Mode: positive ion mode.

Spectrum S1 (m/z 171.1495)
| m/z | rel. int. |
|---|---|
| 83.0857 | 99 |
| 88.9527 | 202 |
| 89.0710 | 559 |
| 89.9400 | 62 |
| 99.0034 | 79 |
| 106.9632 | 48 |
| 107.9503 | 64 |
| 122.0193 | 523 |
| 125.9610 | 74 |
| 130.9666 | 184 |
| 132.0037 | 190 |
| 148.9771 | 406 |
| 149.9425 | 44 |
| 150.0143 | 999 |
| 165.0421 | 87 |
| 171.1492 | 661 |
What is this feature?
Ion formula probably C9H19N2O+. May be an in-source fragment. Some main peaks are unassigned, so the spectrum may be mixed. Retention time: 2.7 min.

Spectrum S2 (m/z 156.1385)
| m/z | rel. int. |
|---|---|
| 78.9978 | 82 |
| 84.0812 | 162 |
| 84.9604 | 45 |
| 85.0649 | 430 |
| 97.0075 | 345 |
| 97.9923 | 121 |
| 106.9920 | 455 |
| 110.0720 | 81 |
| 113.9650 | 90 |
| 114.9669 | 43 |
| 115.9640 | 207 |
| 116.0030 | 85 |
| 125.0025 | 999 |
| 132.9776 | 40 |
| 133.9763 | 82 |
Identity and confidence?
Ion formula C9H18NO+; adduct and structure open. May be an in-source fragment. Some main peaks are unassigned, so the spectrum may be mixed. Retention time: 2.9 min.

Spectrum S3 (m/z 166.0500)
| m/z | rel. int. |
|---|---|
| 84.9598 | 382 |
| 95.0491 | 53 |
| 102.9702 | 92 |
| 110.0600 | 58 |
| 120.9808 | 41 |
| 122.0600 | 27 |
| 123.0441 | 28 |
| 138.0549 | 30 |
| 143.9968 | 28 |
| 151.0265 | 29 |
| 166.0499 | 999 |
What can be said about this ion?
Reads as calcium adduct ion (CaC2H12N3O3+). Confidence 0.59. Retention time: 2.9 min.

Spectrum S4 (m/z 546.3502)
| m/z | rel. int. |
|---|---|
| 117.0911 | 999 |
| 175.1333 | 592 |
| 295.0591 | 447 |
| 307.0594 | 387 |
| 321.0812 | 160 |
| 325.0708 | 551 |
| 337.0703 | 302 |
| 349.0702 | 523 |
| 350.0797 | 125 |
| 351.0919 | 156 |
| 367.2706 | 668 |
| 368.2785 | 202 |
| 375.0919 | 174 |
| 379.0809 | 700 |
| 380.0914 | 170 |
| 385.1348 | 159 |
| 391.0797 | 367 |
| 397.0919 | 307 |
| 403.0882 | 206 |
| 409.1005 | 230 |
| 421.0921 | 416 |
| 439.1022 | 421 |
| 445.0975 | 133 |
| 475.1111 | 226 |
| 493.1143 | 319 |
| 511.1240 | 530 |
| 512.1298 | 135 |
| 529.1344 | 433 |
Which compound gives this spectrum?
Ion formula probably C24H52NO12+. Some main peaks are unassigned, so the spectrum may be mixed. Retention time: 2.8 min.

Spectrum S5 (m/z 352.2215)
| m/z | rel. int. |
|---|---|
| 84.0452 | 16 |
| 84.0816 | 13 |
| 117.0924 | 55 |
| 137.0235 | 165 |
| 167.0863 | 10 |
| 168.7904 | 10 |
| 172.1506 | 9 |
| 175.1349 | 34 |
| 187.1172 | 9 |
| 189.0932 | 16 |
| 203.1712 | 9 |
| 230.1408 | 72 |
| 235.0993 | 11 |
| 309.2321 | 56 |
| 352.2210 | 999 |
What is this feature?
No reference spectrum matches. No confident formula. Fragments with one fitting formula: 84.0816 C5H10N+, 84.0452 C4H6NO+. Retention time: 2.8 min.

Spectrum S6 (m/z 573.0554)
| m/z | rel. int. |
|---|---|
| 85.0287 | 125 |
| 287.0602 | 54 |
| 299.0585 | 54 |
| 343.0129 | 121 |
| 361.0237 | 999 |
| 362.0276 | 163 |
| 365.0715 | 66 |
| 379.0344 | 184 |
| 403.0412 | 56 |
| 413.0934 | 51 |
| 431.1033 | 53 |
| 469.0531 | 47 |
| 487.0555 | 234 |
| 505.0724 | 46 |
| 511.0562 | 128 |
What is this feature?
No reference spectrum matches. No confident formula. Mass differences fit C3H2O3 to 487.0555. Fragments with one fitting formula: 85.0287 C4H5O2+. Retention time: 2.9 min.

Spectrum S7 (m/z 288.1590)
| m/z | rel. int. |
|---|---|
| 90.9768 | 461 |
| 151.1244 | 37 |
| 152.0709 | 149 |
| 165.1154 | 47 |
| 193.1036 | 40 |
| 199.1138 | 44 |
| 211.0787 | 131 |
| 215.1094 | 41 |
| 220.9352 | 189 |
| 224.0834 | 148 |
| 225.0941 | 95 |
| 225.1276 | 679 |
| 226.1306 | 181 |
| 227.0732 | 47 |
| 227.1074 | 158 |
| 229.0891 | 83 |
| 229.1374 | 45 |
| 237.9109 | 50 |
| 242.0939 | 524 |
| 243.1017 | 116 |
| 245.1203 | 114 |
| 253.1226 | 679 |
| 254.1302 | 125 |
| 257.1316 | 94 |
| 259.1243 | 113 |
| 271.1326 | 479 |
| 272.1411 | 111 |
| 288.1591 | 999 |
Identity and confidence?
Ion formula probably C17H22NO3+. Confidence 0.80. Retention time: 2.9 min.
Assigned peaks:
152.0709 C8H10NO2+
224.0834 C15H12O2+•
225.1276 C16H17O+
227.1074 C15H15O2+
242.0939 C15H14O3+•
243.1017 C15H15O3+
253.1226 C17H17O2+
254.1302 C17H18O2+•
271.1326 C17H19O3+
272.1411 C17H20O3+•
288.1591 C17H22NO3+ (precursor)

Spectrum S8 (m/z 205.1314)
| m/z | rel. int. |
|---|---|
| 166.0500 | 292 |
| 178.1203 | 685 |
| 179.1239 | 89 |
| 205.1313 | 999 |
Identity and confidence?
Ion formula C10H18N2NaO+; adduct and structure open. This scan alone may not settle the call. Confidence 0.93. Retention time: 2.9 min.
Assigned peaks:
178.1203 C9H17NNaO+
205.1313 C10H18N2NaO+ (precursor)

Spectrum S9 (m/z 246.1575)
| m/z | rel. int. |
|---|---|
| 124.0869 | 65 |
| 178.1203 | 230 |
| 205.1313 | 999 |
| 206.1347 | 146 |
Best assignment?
Ion formula probably C12H21N3NaO+. This ion alone may not settle the call. Confidence 0.86. Retention time: 2.9 min.
Assigned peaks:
124.0869 C6H10N3+
178.1203 C9H17NNaO+
205.1313 C10H18N2NaO+

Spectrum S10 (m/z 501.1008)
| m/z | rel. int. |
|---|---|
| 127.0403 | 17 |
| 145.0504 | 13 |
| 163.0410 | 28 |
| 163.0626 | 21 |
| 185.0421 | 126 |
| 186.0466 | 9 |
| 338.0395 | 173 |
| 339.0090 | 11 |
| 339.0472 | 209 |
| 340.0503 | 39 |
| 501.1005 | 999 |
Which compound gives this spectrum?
Tentatively Isorhamnetin-3-O-glucoside, COc1cc(-c2oc3cc(O)cc(O)c3c(=O)c2OC2OC(CO)C(O)C(O)C2O)ccc1O or a related isomer (C22H22O12, [M+Na]+). Likely class: Flavonoids. Confidence 0.63. Retention time: 2.8 min.
Assigned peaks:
145.0504 C6H9O4+
185.0421 C6H10NaO5+
338.0395 C16H11NaO7+•
339.0472 C16H12NaO7+
501.1005 C22H22NaO12+ (precursor)
Structure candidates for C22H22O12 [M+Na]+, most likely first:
Isorhamnetin-3-O-glucoside, COc1cc(-c2oc3cc(O)cc(O)c3c(=O)c2OC2OC(CO)C(O)C(O)C2O)ccc1O (63%)
Rhamnetin 3-galactoside, COc1cc(O)c2c(=O)c(OC3OC(CO)C(O)C(O)C3O)c(-c3ccc(O)c(O)c3)oc2c1 (20%)
other (17%)

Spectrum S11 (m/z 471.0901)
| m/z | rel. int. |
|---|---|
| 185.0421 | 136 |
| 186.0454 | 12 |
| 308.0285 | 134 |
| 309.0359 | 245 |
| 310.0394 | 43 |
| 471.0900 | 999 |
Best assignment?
Likely Kaempferol-3-O-glucoside, O=c1c(OC2OC(CO)C(O)C(O)C2O)c(-c2ccc(O)cc2)oc2cc(O)cc(O)c12 or a close isomer (C21H20O11, [M+Na]+). Confidence 0.82. Retention time: 2.7 min.
Assigned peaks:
185.0421 C6H10NaO5+
308.0285 C15H9NaO6+•
309.0359 C15H10NaO6+
471.0900 C21H20NaO11+ (precursor)
Structure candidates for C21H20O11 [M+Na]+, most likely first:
Kaempferol-3-O-glucoside, O=c1c(OC2OC(CO)C(O)C(O)C2O)c(-c2ccc(O)cc2)oc2cc(O)cc(O)c12 (82%)
kaempferol 3-O-glucofuranoside, O=c1c(OC2OC(C(O)CO)C(O)C2O)c(-c2ccc(O)cc2)oc2cc(O)cc(O)c12 (4%)
other (14%)

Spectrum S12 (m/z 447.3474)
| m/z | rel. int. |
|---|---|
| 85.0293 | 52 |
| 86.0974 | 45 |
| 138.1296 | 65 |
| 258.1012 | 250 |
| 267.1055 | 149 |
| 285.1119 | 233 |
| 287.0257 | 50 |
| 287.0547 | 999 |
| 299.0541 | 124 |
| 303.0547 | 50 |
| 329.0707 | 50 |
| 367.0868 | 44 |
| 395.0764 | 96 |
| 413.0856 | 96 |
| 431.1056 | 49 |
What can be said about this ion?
Ion formula probably C28H47O4+. This scan alone may not settle the call. Some main peaks are unassigned, so the spectrum may be mixed. Retention time: 2.9 min.

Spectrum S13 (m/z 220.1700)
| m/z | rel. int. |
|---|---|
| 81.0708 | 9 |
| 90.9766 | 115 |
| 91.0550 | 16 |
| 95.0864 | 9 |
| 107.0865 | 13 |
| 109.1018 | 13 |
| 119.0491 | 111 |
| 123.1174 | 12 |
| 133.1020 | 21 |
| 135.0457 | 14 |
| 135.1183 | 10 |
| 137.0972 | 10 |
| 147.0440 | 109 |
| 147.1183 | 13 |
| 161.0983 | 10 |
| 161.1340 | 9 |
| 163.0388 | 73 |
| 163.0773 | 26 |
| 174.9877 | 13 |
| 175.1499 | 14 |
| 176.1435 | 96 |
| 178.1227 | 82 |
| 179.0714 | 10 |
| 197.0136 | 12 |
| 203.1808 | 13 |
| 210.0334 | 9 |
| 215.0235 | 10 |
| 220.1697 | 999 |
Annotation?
Likely formula C14H21NO ([M+H]+, ion C14H22NO+). Retention time: 2.7 min.

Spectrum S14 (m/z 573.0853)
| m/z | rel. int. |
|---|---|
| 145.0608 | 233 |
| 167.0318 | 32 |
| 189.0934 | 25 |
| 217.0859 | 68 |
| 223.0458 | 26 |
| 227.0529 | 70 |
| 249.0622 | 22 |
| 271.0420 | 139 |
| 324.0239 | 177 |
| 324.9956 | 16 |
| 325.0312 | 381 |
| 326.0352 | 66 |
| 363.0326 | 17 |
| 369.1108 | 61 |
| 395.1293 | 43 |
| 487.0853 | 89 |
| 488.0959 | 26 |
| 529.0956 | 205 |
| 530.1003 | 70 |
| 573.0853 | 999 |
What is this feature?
Tentatively Quercetin 3-O-malonylglucoside, O=C(O)CC(=O)OCC1OC(Oc2c(-c3ccc(O)c(O)c3)oc3cc(O)cc(O)c3c2=O)C(O)C(O)C1O or a related isomer (C24H22O15, [M+Na]+). Likely class: Flavonoids. Confidence 0.52. Retention time: 2.7 min.
Assigned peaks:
167.0318 C6H8NaO4+
217.0859 C13H13O3+
223.0458 C7H11O8+
227.0529 C8H12NaO6+
271.0420 C9H12NaO8+
324.0239 C15H9NaO7+•
325.0312 C15H10NaO7+
363.0326 C14H12NaO10+
487.0853 C21H20NaO12+
529.0956 C23H22NaO13+
573.0853 C24H22NaO15+ (precursor)
Structure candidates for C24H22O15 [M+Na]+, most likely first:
Quercetin 3-O-malonylglucoside, O=C(O)CC(=O)OCC1OC(Oc2c(-c3ccc(O)c(O)c3)oc3cc(O)cc(O)c3c2=O)C(O)C(O)C1O (52%)
O=C(O)CC(=O)OC1C(O)C(CO)OC(Oc2c(-c3ccc(O)c(O)c3)oc3cc(O)cc(O)c3c2=O)C1O (7%)
O=C(O)CC(=O)OC1C(Oc2c(-c3ccc(O)c(O)c3)oc3cc(O)cc(O)c3c2=O)OC(CO)C(O)C1O (5%)
other (36%)

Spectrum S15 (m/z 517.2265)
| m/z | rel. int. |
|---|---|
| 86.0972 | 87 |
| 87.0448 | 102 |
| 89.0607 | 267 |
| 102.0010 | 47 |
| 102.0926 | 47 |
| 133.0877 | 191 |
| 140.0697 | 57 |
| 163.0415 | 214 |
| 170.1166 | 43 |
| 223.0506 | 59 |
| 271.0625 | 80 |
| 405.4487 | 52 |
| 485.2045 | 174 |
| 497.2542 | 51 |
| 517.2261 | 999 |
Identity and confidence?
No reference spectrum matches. No confident formula. Fragments with one fitting formula: 87.0448 C4H7O2+, 86.0972 C5H12N+. Retention time: 2.9 min.

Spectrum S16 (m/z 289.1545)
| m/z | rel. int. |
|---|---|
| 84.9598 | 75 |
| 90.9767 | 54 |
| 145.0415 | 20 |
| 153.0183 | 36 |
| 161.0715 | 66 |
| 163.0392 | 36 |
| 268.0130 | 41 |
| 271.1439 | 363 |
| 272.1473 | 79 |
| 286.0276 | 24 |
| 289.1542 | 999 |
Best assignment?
Ion formula probably C16H21N2O3+. This spectrum alone may not be enough to confirm it. Confidence 0.58. Retention time: 2.7 min.
Assigned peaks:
161.0715 C9H9N2O+
163.0392 C9H7O3+
271.1439 C16H19N2O2+
289.1542 C16H21N2O3+ (precursor)

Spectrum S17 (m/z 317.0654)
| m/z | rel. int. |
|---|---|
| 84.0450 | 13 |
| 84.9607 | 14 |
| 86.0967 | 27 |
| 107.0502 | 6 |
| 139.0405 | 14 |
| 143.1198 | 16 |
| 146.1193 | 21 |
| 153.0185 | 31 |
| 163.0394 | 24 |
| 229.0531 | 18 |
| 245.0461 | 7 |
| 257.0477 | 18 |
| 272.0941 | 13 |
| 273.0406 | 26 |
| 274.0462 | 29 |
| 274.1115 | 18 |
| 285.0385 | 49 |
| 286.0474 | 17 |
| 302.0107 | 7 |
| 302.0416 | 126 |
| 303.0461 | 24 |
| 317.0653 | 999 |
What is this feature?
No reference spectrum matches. No confident formula. Mass differences fit CH4O to 285.0385. Fragments with one fitting formula: 86.0967 C5H12N+, 84.0450 C4H6NO+. Retention time: 2.8 min.

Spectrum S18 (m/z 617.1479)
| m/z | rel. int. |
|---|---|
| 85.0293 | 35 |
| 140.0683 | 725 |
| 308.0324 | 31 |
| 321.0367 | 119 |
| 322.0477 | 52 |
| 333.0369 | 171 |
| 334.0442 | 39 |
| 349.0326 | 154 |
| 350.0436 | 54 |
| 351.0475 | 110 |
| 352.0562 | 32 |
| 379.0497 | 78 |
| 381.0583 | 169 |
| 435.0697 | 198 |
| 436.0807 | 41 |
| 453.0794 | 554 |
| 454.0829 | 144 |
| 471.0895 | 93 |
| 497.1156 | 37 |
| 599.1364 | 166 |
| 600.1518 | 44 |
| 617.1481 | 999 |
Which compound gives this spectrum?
Ion formula C27H30NaO15+; adduct and structure open. Confidence 0.96. Retention time: 2.8 min.
Assigned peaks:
85.0293 C4H5O2+
321.0367 C16H10NaO6+
333.0369 C17H10NaO6+
349.0326 C17H10NaO7+
351.0475 C17H12NaO7+
381.0583 C18H14NaO8+
435.0697 C21H16NaO9+
453.0794 C21H18NaO10+
471.0895 C21H20NaO11+
599.1364 C27H28NaO14+
617.1481 C27H30NaO15+ (precursor)

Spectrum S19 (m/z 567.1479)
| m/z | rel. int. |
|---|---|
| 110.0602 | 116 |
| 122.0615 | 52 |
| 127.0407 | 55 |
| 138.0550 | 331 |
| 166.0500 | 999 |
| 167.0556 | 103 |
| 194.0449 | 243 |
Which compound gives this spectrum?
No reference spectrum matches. No confident formula. Fragments with one fitting formula: 138.0550 C7H8NO2+, 110.0602 C6H8NO+. Retention time: 2.7 min.

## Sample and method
Organism or sample type: Zea mays with Bacillus subtilis
Acquired on: Q-Exactive
Preparation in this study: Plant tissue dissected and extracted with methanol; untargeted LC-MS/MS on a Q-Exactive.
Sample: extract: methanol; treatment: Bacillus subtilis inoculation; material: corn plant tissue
Data set: Corn-Bacillus Interaction V
MassIVE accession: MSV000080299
